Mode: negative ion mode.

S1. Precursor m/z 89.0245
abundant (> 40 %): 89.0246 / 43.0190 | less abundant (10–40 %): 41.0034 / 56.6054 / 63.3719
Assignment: Composition C3H5O3-; not identified further. Eluted at 4.5 min. CE 77.
Assigned peaks: 41.0034 = C2HO-; 43.0190 = C2H3O-; 89.0246 = precursor

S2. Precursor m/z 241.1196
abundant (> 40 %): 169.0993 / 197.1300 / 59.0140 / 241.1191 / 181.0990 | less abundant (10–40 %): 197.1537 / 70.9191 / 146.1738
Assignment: Composition C11H17N2O4-; not identified further. This scan alone may not settle the call. The spectrum may be mixed. Eluted at 4.5 min. CE 77.
Assigned peaks: 59.0140 = C2H3O2-; 169.0993 = C8H13N2O2-; 181.0990 = C9H13N2O2-; 197.1300 = C10H17N2O2-; 241.1191 = precursor

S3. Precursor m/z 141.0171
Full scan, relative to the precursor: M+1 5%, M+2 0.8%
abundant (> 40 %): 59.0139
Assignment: Ion formula probably C4H6NaO4-. This ion alone may not settle the call. Eluted at 4.5 min. CE 77.
Assigned peaks: 59.0139 = C2H3O2-

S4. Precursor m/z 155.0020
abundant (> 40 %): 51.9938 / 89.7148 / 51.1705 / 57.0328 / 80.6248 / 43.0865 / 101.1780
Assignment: Ion formula probably C3H7O5S-. This scan alone may not settle the call. Much of the strong signal is not assigned to this ion. Eluted at 4.5 min. CE 77.

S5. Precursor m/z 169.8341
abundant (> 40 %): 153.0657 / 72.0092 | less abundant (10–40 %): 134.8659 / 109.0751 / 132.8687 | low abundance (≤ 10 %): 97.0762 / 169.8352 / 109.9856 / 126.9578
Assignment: Reads as inorganic or metal-containing ion. This scan alone may not settle the call. The spectrum may be mixed. Eluted at 4.5 min. CE 77.

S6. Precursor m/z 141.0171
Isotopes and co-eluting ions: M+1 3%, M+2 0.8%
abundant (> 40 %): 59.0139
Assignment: Ion formula probably C4H6NaO4-. This ion alone may not settle the call. Eluted at 4.5 min. CE 77.
Assigned peaks: 59.0139 = C2H3O2-

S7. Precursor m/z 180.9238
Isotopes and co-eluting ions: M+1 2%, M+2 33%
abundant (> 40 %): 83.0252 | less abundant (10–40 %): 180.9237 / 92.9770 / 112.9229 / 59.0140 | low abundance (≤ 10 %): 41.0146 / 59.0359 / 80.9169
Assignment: No annotation. Eluted at 4.5 min. CE 77.

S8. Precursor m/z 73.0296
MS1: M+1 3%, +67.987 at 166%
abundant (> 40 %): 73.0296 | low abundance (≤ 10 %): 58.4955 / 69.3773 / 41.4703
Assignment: Composition C3H5O2-; not identified further. This scan alone may not settle the call. Eluted at 4.5 min. CE 77.

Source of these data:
Sample origin: Escherichia coli
Acquired on: Thermo Orbitrap Exploris 240
Preparation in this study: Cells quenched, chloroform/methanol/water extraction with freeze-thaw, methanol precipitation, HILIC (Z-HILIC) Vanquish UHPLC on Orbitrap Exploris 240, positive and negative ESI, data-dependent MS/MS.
Time: 4 h
Dose: 4x MIC
Material: bacterial cell pellet
Strain: clinical isolate
Dataset: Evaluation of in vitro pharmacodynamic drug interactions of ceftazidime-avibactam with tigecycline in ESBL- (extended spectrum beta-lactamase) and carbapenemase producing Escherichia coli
